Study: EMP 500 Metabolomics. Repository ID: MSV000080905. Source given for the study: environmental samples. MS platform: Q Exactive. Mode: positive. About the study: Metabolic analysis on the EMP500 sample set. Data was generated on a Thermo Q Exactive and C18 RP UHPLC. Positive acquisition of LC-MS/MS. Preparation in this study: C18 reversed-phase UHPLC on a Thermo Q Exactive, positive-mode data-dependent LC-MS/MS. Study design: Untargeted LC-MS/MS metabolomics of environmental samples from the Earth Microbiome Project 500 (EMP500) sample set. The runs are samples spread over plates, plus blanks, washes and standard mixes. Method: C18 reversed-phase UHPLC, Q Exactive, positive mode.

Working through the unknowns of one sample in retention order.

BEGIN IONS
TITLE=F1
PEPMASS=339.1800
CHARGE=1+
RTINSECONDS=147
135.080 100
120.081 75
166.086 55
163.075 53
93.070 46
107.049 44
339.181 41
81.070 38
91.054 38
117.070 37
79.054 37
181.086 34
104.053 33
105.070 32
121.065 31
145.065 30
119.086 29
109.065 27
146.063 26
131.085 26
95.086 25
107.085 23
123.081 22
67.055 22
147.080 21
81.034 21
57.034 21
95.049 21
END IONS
Small ions: 135.080 C9H11O+, 131.085 C10H11+, 123.081 C8H11O+, 121.065 C8H9O+, 120.081 C8H10N+, 119.086 C9H11+, 117.070 C9H9+, 109.065 C7H9O+, 107.085 C8H11+, 107.049 C7H7O+, 105.070 C8H9+, 95.086 C7H11+, 95.049 C6H7O+, 93.070 C7H9+, 91.054 C7H7+, 81.070 C6H9+, 81.034 C5H5O+, 79.054 C6H7+, 67.055 C5H7+, 57.034 C3H5O+. Possible markers: 120.081 (phenylalanine immonium), 91.054 (benzyl or tropylium). No confident formula. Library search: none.

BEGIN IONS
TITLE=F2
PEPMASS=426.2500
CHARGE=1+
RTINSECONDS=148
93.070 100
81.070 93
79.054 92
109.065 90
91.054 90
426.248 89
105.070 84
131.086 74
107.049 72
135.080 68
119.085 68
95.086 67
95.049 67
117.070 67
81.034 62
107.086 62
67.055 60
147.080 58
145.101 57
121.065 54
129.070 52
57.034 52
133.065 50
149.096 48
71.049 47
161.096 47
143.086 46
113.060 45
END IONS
Tentative composition C22H36NO7+. (p = 0.69).
Fragment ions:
- 57.034 = C3H5O+
- 67.055 = C5H7+
- 71.049 = C4H7O+
- 79.054 = C6H7+
- 81.034 = C5H5O+
- 81.070 = C6H9+
- 91.054 = C7H7+
- 93.070 = C7H9+
- 95.049 = C6H7O+
- 95.086 = C7H11+
- 105.070 = C8H9+
- 107.049 = C7H7O+
- 107.086 = C8H11+
- 109.065 = C7H9O+
- 113.060 = C6H9O2+
- 117.070 = C9H9+
- 119.085 = C9H11+
- 121.065 = C8H9O+
- 129.070 = C10H9+
- 131.086 = C10H11+
- 133.065 = C9H9O+
- 135.080 = C9H11O+
- 143.086 = C11H11+
- 145.101 = C11H13+
- 147.080 = C10H11O+
- 149.096 = C10H13O+
- 161.096 = C11H13O+
- 426.248 = C22H36NO7+ precursor

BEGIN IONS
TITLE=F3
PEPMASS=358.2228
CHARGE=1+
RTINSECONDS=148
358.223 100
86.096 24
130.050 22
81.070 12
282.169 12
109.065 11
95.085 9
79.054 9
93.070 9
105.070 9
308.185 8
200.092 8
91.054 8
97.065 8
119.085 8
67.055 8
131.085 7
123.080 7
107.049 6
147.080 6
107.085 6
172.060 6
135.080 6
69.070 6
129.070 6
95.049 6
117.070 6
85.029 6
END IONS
Tentative composition C18H32NO6+. (p = 0.53).
Fragment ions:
- 67.055 = C5H7+
- 69.070 = C5H9+
- 79.054 = C6H7+
- 81.070 = C6H9+
- 85.029 = C4H5O2+
- 86.096 = C5H12N+
- 91.054 = C7H7+
- 93.070 = C7H9+
- 95.049 = C6H7O+
- 95.085 = C7H11+
- 97.065 = C6H9O+
- 105.070 = C8H9+
- 107.049 = C7H7O+
- 107.085 = C8H11+
- 109.065 = C7H9O+
- 117.070 = C9H9+
- 119.085 = C9H11+
- 123.080 = C8H11O+
- 129.070 = C10H9+
- 130.050 = C5H8NO3+
- 131.085 = C10H11+
- 135.080 = C9H11O+
- 147.080 = C10H11O+
- 172.060 = C7H10NO4+
- 200.092 = C9H14NO4+
- 282.169 = C15H24NO4+
- 308.185 = C17H26NO4+
- 358.223 = C18H32NO6+ precursor

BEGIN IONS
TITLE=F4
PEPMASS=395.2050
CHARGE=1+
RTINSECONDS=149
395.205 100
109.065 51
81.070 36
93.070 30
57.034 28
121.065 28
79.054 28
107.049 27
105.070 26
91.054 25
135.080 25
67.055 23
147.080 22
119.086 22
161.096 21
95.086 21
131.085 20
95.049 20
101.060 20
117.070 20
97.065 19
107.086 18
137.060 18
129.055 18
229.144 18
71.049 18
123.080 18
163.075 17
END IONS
Tentative composition C21H31O7+. (p = 0.65).
Fragment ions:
- 57.034 = C3H5O+
- 67.055 = C5H7+
- 71.049 = C4H7O+
- 79.054 = C6H7+
- 81.070 = C6H9+
- 91.054 = C7H7+
- 93.070 = C7H9+
- 95.049 = C6H7O+
- 95.086 = C7H11+
- 97.065 = C6H9O+
- 101.060 = C5H9O2+
- 105.070 = C8H9+
- 107.049 = C7H7O+
- 107.086 = C8H11+
- 109.065 = C7H9O+
- 117.070 = C9H9+
- 119.086 = C9H11+
- 121.065 = C8H9O+
- 123.080 = C8H11O+
- 129.055 = C6H9O3+
- 131.085 = C10H11+
- 135.080 = C9H11O+
- 137.060 = C8H9O2+
- 147.080 = C10H11O+
- 161.096 = C11H13O+
- 163.075 = C10H11O2+
- 229.144 = C12H21O4+
- 395.205 = C21H31O7+ precursor

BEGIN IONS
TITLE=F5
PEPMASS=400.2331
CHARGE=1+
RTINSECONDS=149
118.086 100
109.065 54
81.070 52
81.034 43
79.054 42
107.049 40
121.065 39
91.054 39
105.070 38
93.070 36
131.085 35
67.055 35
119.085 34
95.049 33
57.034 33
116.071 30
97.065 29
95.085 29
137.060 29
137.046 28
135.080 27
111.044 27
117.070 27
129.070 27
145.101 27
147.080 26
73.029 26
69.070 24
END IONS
Tentative composition C20H34NO7+. (p = 0.55).
Fragment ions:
- 57.034 = C3H5O+
- 67.055 = C5H7+
- 69.070 = C5H9+
- 73.029 = C3H5O2+
- 79.054 = C6H7+
- 81.034 = C5H5O+
- 81.070 = C6H9+
- 91.054 = C7H7+
- 93.070 = C7H9+
- 95.049 = C6H7O+
- 95.085 = C7H11+
- 97.065 = C6H9O+
- 105.070 = C8H9+
- 107.049 = C7H7O+
- 109.065 = C7H9O+
- 111.044 = C6H7O2+
- 117.070 = C9H9+
- 119.085 = C9H11+
- 121.065 = C8H9O+
- 129.070 = C10H9+
- 131.085 = C10H11+
- 135.080 = C9H11O+
- 137.060 = C8H9O2+
- 145.101 = C11H13+
- 147.080 = C10H11O+

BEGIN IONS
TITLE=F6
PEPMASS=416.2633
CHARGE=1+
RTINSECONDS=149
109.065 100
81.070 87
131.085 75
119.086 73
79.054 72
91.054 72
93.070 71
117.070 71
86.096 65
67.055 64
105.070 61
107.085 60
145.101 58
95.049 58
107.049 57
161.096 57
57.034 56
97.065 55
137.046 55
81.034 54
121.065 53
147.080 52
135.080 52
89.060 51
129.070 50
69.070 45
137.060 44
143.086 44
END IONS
Ion formula C21H38NO7+; adduct and structure open. A better scan would help confirm this. (p = 0.90).
Fragment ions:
- 57.034 = C3H5O+
- 67.055 = C5H7+
- 69.070 = C5H9+
- 79.054 = C6H7+
- 81.034 = C5H5O+
- 81.070 = C6H9+
- 89.060 = C4H9O2+
- 91.054 = C7H7+
- 93.070 = C7H9+
- 95.049 = C6H7O+
- 97.065 = C6H9O+
- 105.070 = C8H9+
- 107.049 = C7H7O+
- 107.085 = C8H11+
- 109.065 = C7H9O+
- 117.070 = C9H9+
- 119.086 = C9H11+
- 121.065 = C8H9O+
- 129.070 = C10H9+
- 131.085 = C10H11+
- 135.080 = C9H11O+
- 137.060 = C8H9O2+
- 143.086 = C11H11+
- 145.101 = C11H13+
- 147.080 = C10H11O+
- 161.096 = C11H13O+

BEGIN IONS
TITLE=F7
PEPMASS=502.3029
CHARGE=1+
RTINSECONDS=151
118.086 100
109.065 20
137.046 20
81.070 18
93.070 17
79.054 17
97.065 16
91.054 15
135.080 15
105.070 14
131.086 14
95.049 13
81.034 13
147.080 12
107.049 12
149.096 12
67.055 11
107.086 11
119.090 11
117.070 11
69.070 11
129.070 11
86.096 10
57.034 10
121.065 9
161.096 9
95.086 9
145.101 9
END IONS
Small ions: 149.096 C10H13O+, 145.101 C11H13+, 137.046 C5H5N4O+, 131.086 C10H11+, 129.070 C10H9+, 118.086 C5H12NO2+, 117.070 C9H9+, 109.065 C7H9O+, 107.086 C8H11+, 107.049 C7H7O+, 105.070 C8H9+, 97.065 C6H9O+, 95.086 C7H11+, 95.049 C6H7O+, 93.070 C7H9+, 91.054 C7H7+, 86.096 C5H12N+, 81.070 C6H9+, 81.034 C5H5O+, 79.054 C6H7+, 69.070 C5H9+, 67.055 C5H7+, 57.034 C3H5O+. Possible markers: 91.054 (benzyl or tropylium). Formula candidates: C25H44NO9+ (90% of fragment height). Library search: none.

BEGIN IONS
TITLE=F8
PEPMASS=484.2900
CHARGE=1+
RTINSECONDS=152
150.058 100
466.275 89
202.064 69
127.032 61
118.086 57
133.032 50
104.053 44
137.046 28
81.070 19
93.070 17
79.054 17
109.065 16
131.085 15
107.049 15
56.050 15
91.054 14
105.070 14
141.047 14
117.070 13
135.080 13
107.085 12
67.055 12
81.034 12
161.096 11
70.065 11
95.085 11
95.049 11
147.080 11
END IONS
Tentative composition C25H42NO8+. (p = 0.56).
Fragment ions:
- 56.050 = C3H6N+
- 67.055 = C5H7+
- 70.065 = C4H8N+
- 79.054 = C6H7+
- 81.034 = C5H5O+
- 81.070 = C6H9+
- 91.054 = C7H7+
- 93.070 = C7H9+
- 95.049 = C6H7O+
- 95.085 = C7H11+
- 105.070 = C8H9+
- 107.049 = C7H7O+
- 107.085 = C8H11+
- 109.065 = C7H9O+
- 117.070 = C9H9+
- 118.086 = C5H12NO2+
- 131.085 = C10H11+
- 135.080 = C9H11O+
- 147.080 = C10H11O+
- 161.096 = C11H13O+
- 202.064 = C15H8N+

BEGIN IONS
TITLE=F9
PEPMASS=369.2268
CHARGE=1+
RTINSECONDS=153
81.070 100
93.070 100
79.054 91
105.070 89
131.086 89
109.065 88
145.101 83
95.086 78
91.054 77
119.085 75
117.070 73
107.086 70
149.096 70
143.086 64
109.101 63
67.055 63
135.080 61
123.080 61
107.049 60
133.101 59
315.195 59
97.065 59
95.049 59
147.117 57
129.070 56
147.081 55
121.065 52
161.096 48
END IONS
Tentative composition C18H34NaO6+. (p = 0.65).
Fragment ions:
- 67.055 = C5H7+
- 79.054 = C6H7+
- 81.070 = C6H9+
- 91.054 = C7H7+
- 93.070 = C7H9+
- 95.049 = C6H7O+
- 95.086 = C7H11+
- 97.065 = C6H9O+
- 105.070 = C8H9+
- 107.049 = C7H7O+
- 107.086 = C8H11+
- 109.065 = C7H9O+
- 109.101 = C8H13+
- 117.070 = C9H9+
- 119.085 = C9H11+
- 121.065 = C8H9O+
- 123.080 = C8H11O+
- 129.070 = C10H9+
- 131.086 = C10H11+
- 133.101 = C10H13+
- 135.080 = C9H11O+
- 143.086 = C11H11+
- 145.101 = C11H13+
- 147.081 = C10H11O+
- 147.117 = C11H15+
- 149.096 = C10H13O+
- 161.096 = C11H13O+

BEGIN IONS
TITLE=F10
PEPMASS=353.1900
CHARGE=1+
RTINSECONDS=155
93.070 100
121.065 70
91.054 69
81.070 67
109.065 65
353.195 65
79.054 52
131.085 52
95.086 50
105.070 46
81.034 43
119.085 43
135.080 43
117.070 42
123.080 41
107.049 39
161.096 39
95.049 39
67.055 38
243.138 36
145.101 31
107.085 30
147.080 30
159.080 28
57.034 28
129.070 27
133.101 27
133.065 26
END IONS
Formula candidates: C26H25O+ (96% of fragment height). Assuming C26H25O+: main product ions: 161.096 C11H13O+, 159.080 C11H11O+, 147.080 C10H11O+, 145.101 C11H13+, 135.080 C9H11O+, 133.101 C10H13+, 133.065 C9H9O+, 131.085 C10H11+, 129.070 C10H9+, 123.080 C8H11O+, 121.065 C8H9O+, 119.085 C9H11+, 117.070 C9H9+, 109.065 C7H9O+, 107.085 C8H11+, 107.049 C7H7O+, 105.070 C8H9+, 95.086 C7H11+, 95.049 C6H7O+, 93.070 C7H9+, 91.054 C7H7+, 81.070 C6H9+, 81.034 C5H5O+, 79.054 C6H7+, 67.055 C5H7+, 57.034 C3H5O+. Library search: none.

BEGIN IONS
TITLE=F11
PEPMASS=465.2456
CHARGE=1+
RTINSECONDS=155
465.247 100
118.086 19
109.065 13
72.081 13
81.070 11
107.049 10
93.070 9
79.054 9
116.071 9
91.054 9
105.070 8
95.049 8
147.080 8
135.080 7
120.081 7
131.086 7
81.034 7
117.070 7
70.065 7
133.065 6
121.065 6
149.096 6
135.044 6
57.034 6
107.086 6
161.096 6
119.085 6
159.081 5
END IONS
Small ions: 149.096 C10H13O+, 131.086 C10H11+, 120.081 C8H10N+, 119.085 C9H11+, 118.086 C5H12NO2+, 117.070 C9H9+, 116.071 C5H10NO2+, 109.065 C7H9O+, 107.086 C8H11+, 107.049 C7H7O+, 105.070 C8H9+, 95.049 C6H7O+, 93.070 C7H9+, 91.054 C7H7+, 81.070 C6H9+, 81.034 C5H5O+, 79.054 C6H7+, 72.081 C4H10N+, 70.065 C4H8N+, 57.034 C3H5O+. Possible markers: 120.081 (phenylalanine immonium), 91.054 (benzyl or tropylium), 70.065 (proline immonium). No confident formula. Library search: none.

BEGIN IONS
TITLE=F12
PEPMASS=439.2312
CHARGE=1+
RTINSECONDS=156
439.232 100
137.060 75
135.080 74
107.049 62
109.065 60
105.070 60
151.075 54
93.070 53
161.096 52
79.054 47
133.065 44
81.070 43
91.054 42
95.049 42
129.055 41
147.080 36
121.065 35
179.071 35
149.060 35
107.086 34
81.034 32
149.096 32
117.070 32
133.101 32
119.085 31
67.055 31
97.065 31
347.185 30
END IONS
Tentative composition C23H35O8+. (p = 0.72).
Fragment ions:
- 67.055 = C5H7+
- 79.054 = C6H7+
- 81.034 = C5H5O+
- 81.070 = C6H9+
- 91.054 = C7H7+
- 93.070 = C7H9+
- 95.049 = C6H7O+
- 97.065 = C6H9O+
- 105.070 = C8H9+
- 107.049 = C7H7O+
- 107.086 = C8H11+
- 109.065 = C7H9O+
- 117.070 = C9H9+
- 119.085 = C9H11+
- 121.065 = C8H9O+
- 129.055 = C6H9O3+
- 133.065 = C9H9O+
- 133.101 = C10H13+
- 135.080 = C9H11O+
- 137.060 = C8H9O2+
- 147.080 = C10H11O+
- 149.060 = C9H9O2+
- 149.096 = C10H13O+
- 151.075 = C9H11O2+
- 161.096 = C11H13O+
- 179.071 = C10H11O3+
- 347.185 = C20H27O5+
- 439.232 = C23H35O8+ precursor

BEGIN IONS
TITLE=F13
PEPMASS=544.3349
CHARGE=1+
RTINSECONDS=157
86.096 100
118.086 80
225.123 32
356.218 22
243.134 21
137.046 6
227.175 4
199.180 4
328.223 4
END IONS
Tentative composition C24H50NO12+. A better scan would help confirm this. (p = 0.51)

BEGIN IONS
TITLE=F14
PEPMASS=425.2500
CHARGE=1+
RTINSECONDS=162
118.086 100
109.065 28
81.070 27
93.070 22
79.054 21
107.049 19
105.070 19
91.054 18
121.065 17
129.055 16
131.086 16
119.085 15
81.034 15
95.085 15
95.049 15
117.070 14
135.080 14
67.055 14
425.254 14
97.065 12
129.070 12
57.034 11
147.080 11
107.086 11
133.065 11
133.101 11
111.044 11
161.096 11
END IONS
Small ions: 135.080 C9H11O+, 133.101 C10H13+, 131.086 C10H11+, 129.070 C10H9+, 129.055 C6H9O3+, 121.065 C8H9O+, 119.085 C9H11+, 118.086 C5H12NO2+, 117.070 C9H9+, 111.044 C6H7O2+, 109.065 C7H9O+, 107.086 C8H11+, 107.049 C7H7O+, 105.070 C8H9+, 97.065 C6H9O+, 95.085 C7H11+, 95.049 C6H7O+, 93.070 C7H9+, 91.054 C7H7+, 81.070 C6H9+, 81.034 C5H5O+, 79.054 C6H7+, 67.055 C5H7+, 57.034 C3H5O+. Possible markers: 91.054 (benzyl or tropylium). No confident formula. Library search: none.

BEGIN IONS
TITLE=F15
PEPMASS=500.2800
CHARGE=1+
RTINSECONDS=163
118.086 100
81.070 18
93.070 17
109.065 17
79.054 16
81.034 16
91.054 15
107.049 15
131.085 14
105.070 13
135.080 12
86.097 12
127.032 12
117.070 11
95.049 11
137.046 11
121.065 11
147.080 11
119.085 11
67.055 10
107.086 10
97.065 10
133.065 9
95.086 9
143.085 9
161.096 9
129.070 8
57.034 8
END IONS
Small ions: 143.085 C11H11+, 135.080 C9H11O+, 131.085 C10H11+, 129.070 C10H9+, 121.065 C8H9O+, 118.086 C5H12NO2+, 117.070 C9H9+, 109.065 C7H9O+, 107.086 C8H11+, 107.049 C7H7O+, 105.070 C8H9+, 95.086 C7H11+, 95.049 C6H7O+, 93.070 C7H9+, 91.054 C7H7+, 86.097 C5H12N+, 81.070 C6H9+, 81.034 C5H5O+, 79.054 C6H7+, 67.055 C5H7+, 57.034 C3H5O+. No confident formula. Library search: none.

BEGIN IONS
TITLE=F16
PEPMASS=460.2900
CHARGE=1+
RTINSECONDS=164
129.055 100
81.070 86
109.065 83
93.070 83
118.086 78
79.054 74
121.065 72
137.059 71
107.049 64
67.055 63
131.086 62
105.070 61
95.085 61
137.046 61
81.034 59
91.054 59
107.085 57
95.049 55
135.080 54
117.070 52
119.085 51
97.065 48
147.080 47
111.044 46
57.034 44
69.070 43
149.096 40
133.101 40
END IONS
Likely formula C23H41NO8 ([M+H]+, ion C23H42NO8+). Likely class: Carboxylic acids and derivatives. A better scan would help confirm this. (p = 0.84).
Fragment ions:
- 57.034 = C3H5O+
- 67.055 = C5H7+
- 69.070 = C5H9+
- 79.054 = C6H7+
- 81.034 = C5H5O+
- 81.070 = C6H9+
- 91.054 = C7H7+
- 93.070 = C7H9+
- 95.049 = C6H7O+
- 95.085 = C7H11+
- 97.065 = C6H9O+
- 105.070 = C8H9+
- 107.049 = C7H7O+
- 107.085 = C8H11+
- 109.065 = C7H9O+
- 111.044 = C6H7O2+
- 117.070 = C9H9+
- 118.086 = C5H12NO2+
- 119.085 = C9H11+
- 121.065 = C8H9O+
- 129.055 = C6H9O3+
- 131.086 = C10H11+
- 133.101 = C10H13+
- 135.080 = C9H11O+
- 137.059 = C8H9O2+
- 147.080 = C10H11O+
- 149.096 = C10H13O+

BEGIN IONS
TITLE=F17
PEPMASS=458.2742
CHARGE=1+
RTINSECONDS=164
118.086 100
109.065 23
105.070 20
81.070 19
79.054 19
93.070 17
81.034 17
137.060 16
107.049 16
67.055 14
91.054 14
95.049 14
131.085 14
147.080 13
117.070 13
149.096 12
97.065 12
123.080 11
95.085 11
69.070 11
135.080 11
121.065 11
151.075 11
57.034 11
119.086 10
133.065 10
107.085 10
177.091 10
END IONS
Tentative composition C23H40NO8+. (p = 0.53).
Fragment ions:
- 57.034 = C3H5O+
- 67.055 = C5H7+
- 69.070 = C5H9+
- 79.054 = C6H7+
- 81.034 = C5H5O+
- 81.070 = C6H9+
- 91.054 = C7H7+
- 93.070 = C7H9+
- 95.049 = C6H7O+
- 95.085 = C7H11+
- 97.065 = C6H9O+
- 105.070 = C8H9+
- 107.049 = C7H7O+
- 107.085 = C8H11+
- 109.065 = C7H9O+
- 117.070 = C9H9+
- 118.086 = C5H12NO2+
- 119.086 = C9H11+
- 121.065 = C8H9O+
- 123.080 = C8H11O+
- 131.085 = C10H11+
- 133.065 = C9H9O+
- 135.080 = C9H11O+
- 137.060 = C8H9O2+
- 147.080 = C10H11O+
- 149.096 = C10H13O+
- 151.075 = C9H11O2+
- 177.091 = C11H13O2+

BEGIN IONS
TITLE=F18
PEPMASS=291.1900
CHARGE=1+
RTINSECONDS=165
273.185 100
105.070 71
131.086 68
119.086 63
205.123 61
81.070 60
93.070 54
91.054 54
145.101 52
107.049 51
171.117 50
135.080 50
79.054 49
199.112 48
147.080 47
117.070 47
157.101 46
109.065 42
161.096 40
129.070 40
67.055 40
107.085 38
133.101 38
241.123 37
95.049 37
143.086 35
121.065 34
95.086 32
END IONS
Small ions: 171.117 C13H15+, 157.101 C12H13+, 145.101 C11H13+, 143.086 C11H11+, 133.101 C10H13+, 131.086 C10H11+, 129.070 C10H9+, 119.086 C9H11+, 117.070 C9H9+, 107.085 C8H11+, 105.070 C8H9+, 95.086 C7H11+, 93.070 C7H9+, 91.054 C7H7+, 81.070 C6H9+, 79.054 C6H7+, 67.055 C5H7+. Possible markers: 91.054 (benzyl or tropylium). No confident formula. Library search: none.

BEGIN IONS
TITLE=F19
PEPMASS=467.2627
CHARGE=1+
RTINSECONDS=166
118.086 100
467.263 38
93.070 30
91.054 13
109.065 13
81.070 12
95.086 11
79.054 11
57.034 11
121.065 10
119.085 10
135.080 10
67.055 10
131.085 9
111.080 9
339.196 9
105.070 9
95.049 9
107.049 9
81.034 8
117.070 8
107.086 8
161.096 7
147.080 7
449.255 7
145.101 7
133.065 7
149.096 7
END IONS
Likely formula C23H40O8 ([M+Na]+, ion C23H40NaO8+). A better scan would help confirm this. (p = 0.76).
Fragment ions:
- 57.034 = C3H5O+
- 67.055 = C5H7+
- 79.054 = C6H7+
- 81.034 = C5H5O+
- 81.070 = C6H9+
- 91.054 = C7H7+
- 93.070 = C7H9+
- 95.049 = C6H7O+
- 95.086 = C7H11+
- 105.070 = C8H9+
- 107.049 = C7H7O+
- 107.086 = C8H11+
- 109.065 = C7H9O+
- 111.080 = C7H11O+
- 117.070 = C9H9+
- 119.085 = C9H11+
- 121.065 = C8H9O+
- 131.085 = C10H11+
- 133.065 = C9H9O+
- 135.080 = C9H11O+
- 145.101 = C11H13+
- 147.080 = C10H11O+
- 149.096 = C10H13O+
- 161.096 = C11H13O+
- 339.196 = C22H27O3+
- 467.263 = C23H40NaO8+ precursor
